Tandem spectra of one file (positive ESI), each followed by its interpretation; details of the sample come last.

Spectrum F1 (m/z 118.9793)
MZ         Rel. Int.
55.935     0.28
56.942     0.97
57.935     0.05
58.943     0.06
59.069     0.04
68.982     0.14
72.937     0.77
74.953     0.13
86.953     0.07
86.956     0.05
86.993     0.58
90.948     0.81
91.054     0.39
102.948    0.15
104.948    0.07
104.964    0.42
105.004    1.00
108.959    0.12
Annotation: Probably not a sample metabolite as such: iron adduct ion, FeC2H7O2+. Eluted at 455 s.

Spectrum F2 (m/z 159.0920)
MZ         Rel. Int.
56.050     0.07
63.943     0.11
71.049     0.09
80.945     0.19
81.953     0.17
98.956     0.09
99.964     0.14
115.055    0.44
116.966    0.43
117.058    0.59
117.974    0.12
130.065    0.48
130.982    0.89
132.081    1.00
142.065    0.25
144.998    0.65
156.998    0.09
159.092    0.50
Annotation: Tentative composition C10H11N2+. Eluted at 515 s.
Structure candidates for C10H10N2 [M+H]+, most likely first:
  0.30 1,2,3,4-tetrahydropyrrolo[2,3-b]indole, c1ccc2c3c([nH]c2c1)NCC3
  0.15 2-(1H-indol-3-yl)ethanimine, N=CCc1c[nH]c2ccccc12
  0.14 3-(aziridin-2-yl)-1H-indole, c1ccc2c(C3CN3)c[nH]c2c1
  0.41 none of these
Peak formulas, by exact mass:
  56.050 = C3H6N+
  115.055 = C9H7+
  117.058 = C8H7N+•
  130.065 = C9H8N+
  132.081 = C9H10N+
  142.065 = C10H8N+
  159.092 = C10H11N2+ (precursor)

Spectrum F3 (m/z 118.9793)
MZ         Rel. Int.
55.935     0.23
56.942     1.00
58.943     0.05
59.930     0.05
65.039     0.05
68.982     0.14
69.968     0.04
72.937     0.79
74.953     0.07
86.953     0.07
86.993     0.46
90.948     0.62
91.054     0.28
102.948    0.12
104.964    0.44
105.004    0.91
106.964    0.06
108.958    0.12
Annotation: Probably not a sample metabolite as such: iron adduct ion, FeC2H7O2+. Eluted at 475 s.

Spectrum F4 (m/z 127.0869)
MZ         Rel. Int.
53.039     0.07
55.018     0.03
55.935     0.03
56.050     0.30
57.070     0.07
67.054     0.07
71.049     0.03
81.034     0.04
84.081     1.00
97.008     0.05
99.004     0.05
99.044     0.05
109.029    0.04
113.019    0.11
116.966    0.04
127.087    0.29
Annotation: Likely formula C6H10N2O ([M+H]+, ion C6H11N2O+). Eluted at 429 s.
Structure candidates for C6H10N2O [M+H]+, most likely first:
  0.14 C=CC1NC(=O)NC1C (in silico)
  0.11 4-ethyl-5,6-dihydro-1H-pyrimidin-2-one, CCC1=NC(=O)NCC1
  0.06 5-ethyl-3,4-dihydro-1H-pyrimidin-2-one, CCC1=CNC(=O)NC1
  0.04 5,6-dimethyl-3,4-dihydro-1H-pyrimidin-2-one, CC1=C(C)NC(=O)NC1
  0.03 3,3a,4,5,6,6a-hexahydro-1H-cyclopenta[d]imidazol-2-one, O=C1NC2CCCC2N1
  0.62 none of these
Peak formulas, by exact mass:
  53.039 = C4H5+
  56.050 = C3H6N+
  57.070 = C4H9+
  67.054 = C5H7+
  84.081 = C5H10N+
  127.087 = C6H11N2O+ (precursor)

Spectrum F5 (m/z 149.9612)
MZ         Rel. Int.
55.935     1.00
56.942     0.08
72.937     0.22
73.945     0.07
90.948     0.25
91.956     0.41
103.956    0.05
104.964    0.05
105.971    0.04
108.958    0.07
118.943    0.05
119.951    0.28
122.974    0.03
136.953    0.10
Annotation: Reads as inorganic or metal-containing ion. Eluted at 455 s.

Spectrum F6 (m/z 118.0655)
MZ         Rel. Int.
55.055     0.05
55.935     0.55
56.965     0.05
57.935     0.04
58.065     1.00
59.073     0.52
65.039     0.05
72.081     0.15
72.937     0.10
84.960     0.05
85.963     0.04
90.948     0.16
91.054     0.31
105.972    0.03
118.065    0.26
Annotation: Composition C8H8N+; not identified further. Eluted at 516 s.

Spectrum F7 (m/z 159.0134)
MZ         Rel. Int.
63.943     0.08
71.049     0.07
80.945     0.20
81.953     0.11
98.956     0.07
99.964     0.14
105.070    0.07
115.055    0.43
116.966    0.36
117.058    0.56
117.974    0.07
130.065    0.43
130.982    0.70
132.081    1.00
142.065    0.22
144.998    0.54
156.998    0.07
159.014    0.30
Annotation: Reads as inorganic or metal-containing ion. This scan alone may not settle the call. Eluted at 515 s.

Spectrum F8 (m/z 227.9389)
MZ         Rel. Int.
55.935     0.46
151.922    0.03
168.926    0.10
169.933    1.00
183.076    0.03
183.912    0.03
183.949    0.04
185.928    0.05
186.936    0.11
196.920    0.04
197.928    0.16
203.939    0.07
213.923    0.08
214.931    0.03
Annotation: Reads as inorganic or metal-containing ion. Eluted at 508 s.

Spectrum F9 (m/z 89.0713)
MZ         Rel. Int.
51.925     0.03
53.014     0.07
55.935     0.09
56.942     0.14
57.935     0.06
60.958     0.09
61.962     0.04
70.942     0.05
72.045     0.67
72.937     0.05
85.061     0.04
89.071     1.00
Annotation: Likely formula C3H8N2O ([M+H]+, ion C3H9N2O+). Eluted at 494 s.
Structure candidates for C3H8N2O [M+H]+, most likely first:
  0.15 1,1-Dimethylurea, CN(C)C(N)=O
  0.08 ethylurea, CCNC(N)=O
  0.06 alaninamide, CC(N)C(N)=O
  0.05 beta-alaninamide, NCCC(N)=O
  0.66 none of these
Peak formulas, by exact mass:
  72.045 = C3H6NO+
  89.071 = C3H9N2O+ (precursor)

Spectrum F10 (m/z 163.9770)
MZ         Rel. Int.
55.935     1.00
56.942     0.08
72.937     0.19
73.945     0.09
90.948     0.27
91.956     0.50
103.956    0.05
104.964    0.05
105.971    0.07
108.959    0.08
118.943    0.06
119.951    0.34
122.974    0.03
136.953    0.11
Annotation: Reads as inorganic or metal-containing ion. Eluted at 468 s.

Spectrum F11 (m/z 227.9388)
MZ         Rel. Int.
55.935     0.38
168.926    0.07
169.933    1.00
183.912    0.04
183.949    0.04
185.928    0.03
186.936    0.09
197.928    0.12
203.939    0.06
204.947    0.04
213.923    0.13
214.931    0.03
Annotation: Reads as inorganic or metal-containing ion. Eluted at 440 s.

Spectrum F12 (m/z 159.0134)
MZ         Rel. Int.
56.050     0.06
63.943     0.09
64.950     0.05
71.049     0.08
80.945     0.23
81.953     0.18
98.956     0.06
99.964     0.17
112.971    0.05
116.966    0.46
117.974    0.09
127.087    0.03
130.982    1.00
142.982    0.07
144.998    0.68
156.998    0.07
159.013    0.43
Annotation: Reads as inorganic or metal-containing ion. Eluted at 457 s.

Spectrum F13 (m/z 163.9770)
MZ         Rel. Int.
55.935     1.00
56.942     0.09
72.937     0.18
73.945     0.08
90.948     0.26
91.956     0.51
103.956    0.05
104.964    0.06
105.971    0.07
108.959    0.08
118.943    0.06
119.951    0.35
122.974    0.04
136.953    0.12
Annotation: Reads as inorganic or metal-containing ion. Eluted at 509 s.

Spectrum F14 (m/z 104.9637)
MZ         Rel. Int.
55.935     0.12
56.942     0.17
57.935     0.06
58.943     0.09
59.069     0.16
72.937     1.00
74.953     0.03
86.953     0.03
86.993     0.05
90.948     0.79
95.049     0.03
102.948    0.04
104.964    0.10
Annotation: Reads as inorganic or metal-containing ion. Eluted at 455 s.

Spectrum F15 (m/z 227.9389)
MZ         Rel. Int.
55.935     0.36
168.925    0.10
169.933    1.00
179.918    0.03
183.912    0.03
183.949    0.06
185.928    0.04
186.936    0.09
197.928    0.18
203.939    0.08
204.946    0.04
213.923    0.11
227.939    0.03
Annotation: Reads as inorganic or metal-containing ion. Eluted at 470 s.

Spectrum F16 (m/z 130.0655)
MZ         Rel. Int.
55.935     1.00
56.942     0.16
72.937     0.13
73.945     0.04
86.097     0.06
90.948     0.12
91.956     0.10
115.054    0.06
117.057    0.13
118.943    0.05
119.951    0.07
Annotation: Composition C9H8N+; not identified further. This scan alone may not settle the call. Some main peaks are unassigned, so the spectrum may be mixed. Eluted at 518 s.

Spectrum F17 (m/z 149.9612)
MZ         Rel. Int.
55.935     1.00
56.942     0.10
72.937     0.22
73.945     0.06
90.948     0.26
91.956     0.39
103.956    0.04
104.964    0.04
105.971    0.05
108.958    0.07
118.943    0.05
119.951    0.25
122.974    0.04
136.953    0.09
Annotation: Reads as inorganic or metal-containing ion. Eluted at 511 s.

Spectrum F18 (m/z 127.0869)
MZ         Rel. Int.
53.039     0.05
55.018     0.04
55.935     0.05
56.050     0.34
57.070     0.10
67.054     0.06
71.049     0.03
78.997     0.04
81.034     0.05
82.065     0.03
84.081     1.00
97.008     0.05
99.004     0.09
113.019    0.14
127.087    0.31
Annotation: Likely formula C6H10N2O ([M+H]+, ion C6H11N2O+). Eluted at 462 s.
Structure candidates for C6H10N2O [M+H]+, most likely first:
  0.14 C=CC1NC(=O)NC1C (in silico)
  0.11 4-ethyl-5,6-dihydro-1H-pyrimidin-2-one, CCC1=NC(=O)NCC1
  0.06 5-ethyl-3,4-dihydro-1H-pyrimidin-2-one, CCC1=CNC(=O)NC1
  0.04 5,6-dimethyl-3,4-dihydro-1H-pyrimidin-2-one, CC1=C(C)NC(=O)NC1
  0.03 3,3a,4,5,6,6a-hexahydro-1H-cyclopenta[d]imidazol-2-one, O=C1NC2CCCC2N1
  0.62 none of these
Peak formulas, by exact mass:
  53.039 = C4H5+
  56.050 = C3H6N+
  57.070 = C4H9+
  67.054 = C5H7+
  81.034 = C5H5O+
  84.081 = C5H10N+
  127.087 = C6H11N2O+ (precursor)

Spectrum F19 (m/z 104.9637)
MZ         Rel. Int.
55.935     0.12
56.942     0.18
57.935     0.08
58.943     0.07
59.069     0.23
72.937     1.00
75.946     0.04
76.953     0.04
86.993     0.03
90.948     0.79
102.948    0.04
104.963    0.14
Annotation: Reads as inorganic or metal-containing ion. Eluted at 499 s.

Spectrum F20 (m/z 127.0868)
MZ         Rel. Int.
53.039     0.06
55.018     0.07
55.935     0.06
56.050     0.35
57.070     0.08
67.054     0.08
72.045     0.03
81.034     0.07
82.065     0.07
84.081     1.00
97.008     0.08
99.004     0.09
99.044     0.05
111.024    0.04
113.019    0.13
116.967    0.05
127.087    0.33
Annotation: Likely formula C6H10N2O ([M+H]+, ion C6H11N2O+). Eluted at 491 s.
Structure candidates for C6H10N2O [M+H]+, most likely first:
  0.14 C=CC1NC(=O)NC1C (in silico)
  0.11 4-ethyl-5,6-dihydro-1H-pyrimidin-2-one, CCC1=NC(=O)NCC1
  0.06 5-ethyl-3,4-dihydro-1H-pyrimidin-2-one, CCC1=CNC(=O)NC1
  0.04 5,6-dimethyl-3,4-dihydro-1H-pyrimidin-2-one, CC1=C(C)NC(=O)NC1
  0.03 3,3a,4,5,6,6a-hexahydro-1H-cyclopenta[d]imidazol-2-one, O=C1NC2CCCC2N1
  0.62 none of these
Peak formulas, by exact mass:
  53.039 = C4H5+
  55.018 = C3H3O+
  56.050 = C3H6N+
  57.070 = C4H9+
  67.054 = C5H7+
  81.034 = C5H5O+
  82.065 = C5H8N+
  84.081 = C5H10N+
  127.087 = C6H11N2O+ (precursor)

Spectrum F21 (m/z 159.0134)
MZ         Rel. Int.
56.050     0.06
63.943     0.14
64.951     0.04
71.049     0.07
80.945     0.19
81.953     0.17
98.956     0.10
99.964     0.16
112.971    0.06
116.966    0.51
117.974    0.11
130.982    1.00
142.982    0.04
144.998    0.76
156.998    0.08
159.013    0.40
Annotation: Reads as inorganic or metal-containing ion. Eluted at 479 s.

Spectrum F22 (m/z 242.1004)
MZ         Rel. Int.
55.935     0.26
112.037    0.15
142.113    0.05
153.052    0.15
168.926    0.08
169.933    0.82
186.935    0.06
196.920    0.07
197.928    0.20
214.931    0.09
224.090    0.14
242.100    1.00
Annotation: Composition C9H17NNaO5+; not identified further. Another ion of the same compound would help confirm this. Eluted at 466 s.

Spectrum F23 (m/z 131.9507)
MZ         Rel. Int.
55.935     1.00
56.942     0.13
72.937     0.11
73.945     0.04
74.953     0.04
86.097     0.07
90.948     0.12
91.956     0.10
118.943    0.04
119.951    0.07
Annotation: Reads as inorganic or metal-containing ion. Eluted at 492 s.

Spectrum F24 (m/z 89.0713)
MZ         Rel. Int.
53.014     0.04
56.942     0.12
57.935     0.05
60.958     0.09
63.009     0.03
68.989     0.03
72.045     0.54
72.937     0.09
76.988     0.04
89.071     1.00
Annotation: Likely formula C3H8N2O ([M+H]+, ion C3H9N2O+). Eluted at 456 s.
Structure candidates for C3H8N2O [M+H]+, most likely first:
  0.15 1,1-Dimethylurea, CN(C)C(N)=O
  0.08 ethylurea, CCNC(N)=O
  0.06 alaninamide, CC(N)C(N)=O
  0.05 beta-alaninamide, NCCC(N)=O
  0.66 none of these
Peak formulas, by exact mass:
  72.045 = C3H6NO+
  89.071 = C3H9N2O+ (precursor)

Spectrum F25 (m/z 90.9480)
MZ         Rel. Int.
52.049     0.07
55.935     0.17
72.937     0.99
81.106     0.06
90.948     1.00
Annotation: Probably not a sample metabolite as such: iron adduct ion, FeH3O2+. This scan alone may not settle the call. Eluted at 492 s.

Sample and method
Organism: Mus musculus
Instrument: Orbitrap ID-X
Preparation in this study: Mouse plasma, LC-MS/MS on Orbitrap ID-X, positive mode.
Material: plasma
Method: positive mode, Orbitrap ID-X
Treatment: Bothrops atrox venom
Time: 1 h
Project: Snake Metabolomics bothrops Daboia
